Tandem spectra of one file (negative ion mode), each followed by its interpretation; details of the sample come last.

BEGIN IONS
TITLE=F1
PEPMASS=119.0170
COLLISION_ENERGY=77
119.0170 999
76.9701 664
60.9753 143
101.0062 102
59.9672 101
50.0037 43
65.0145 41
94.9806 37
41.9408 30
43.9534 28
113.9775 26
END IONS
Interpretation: Precursor loses H2O to 101.0062, C3H6 to 76.9701. RT = 19.8 min

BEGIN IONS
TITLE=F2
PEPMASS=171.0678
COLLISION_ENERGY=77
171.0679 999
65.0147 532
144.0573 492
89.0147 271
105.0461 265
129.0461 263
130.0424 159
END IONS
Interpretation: Composition C9H7N4-; not identified further. This scan alone may not settle the call. Confidence 0.94. RT = 19.8 min.
Peaks: 65.0147 = C3HN2-; 105.0461 = C6H5N2-; 129.0461 = C8H5N2-; 144.0573 = C8H6N3-; 171.0679 = C9H7N4- precursor

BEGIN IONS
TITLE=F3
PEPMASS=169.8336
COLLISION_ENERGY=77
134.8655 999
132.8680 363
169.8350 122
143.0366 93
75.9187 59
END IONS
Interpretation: Reads as inorganic or metal-containing ion. This scan alone may not settle the call. Confidence 0.78. RT = 19.8 min

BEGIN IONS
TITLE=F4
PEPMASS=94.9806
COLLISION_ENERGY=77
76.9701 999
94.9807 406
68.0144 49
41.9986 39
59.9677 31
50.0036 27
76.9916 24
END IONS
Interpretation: Composition CH3O3S-; not identified further. This scan alone may not settle the call. Confidence 0.98. RT = 19.9 min.
Peaks: 76.9701 = CHO2S-; 94.9807 = CH3O3S- precursor
Structure candidates for CH4O3S [M-H]-, most likely first: Methanesulfonic acid, CS(=O)(=O)O 0.22; C=S(=O)(O)O 0.05; none of these 0.73

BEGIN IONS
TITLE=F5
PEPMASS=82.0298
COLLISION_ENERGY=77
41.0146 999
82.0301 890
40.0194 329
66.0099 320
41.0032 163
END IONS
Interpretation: Composition C4H4NO-; not identified further. Possibly formed in the source. RT = 19.8 min

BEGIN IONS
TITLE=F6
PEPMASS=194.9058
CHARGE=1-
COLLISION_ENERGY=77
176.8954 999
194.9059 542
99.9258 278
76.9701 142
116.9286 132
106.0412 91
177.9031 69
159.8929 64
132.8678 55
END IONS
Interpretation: Reads as inorganic or metal-containing ion. Confidence 0.80. RT = 19.8 min

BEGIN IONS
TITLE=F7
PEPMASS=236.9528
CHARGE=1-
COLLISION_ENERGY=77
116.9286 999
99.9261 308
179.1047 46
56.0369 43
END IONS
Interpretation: Reads as inorganic or metal-containing ion. Confidence 0.65. RT = 19.9 min

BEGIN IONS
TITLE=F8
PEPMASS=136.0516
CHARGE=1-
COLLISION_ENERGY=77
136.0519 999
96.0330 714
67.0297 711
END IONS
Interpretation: Ion C6H6N3O-, likely [M-H]- of C6H7N3O; structure open. This scan alone may not settle the call. Confidence 0.74. RT = 19.9 min.
Peaks: 67.0297 = C3H3N2-; 96.0330 = C4H4N2O-•; 136.0519 = C6H6N3O- precursor
Structure candidates for C6H7N3O [M-H]-, most likely first: N-(2,2-dicyanoethyl)acetamide, CC(=O)NCC(C#N)C#N 0.06; 5-amino-3-ethyl-1,2-oxazole-4-carbonitrile, CCc1noc(N)c1C#N 0.03; ethyl 2,2-dicyanoethanimidate, CCOC(=N)C(C#N)C#N 0.03; none of these 0.88

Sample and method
Organism or sample type: Escherichia coli
Mass spectrometer: Thermo Orbitrap Exploris 240
Sample: time: 2 h; material: bacterial cell pellet; dose: 4x MIC; strain: clinical isolate
Project: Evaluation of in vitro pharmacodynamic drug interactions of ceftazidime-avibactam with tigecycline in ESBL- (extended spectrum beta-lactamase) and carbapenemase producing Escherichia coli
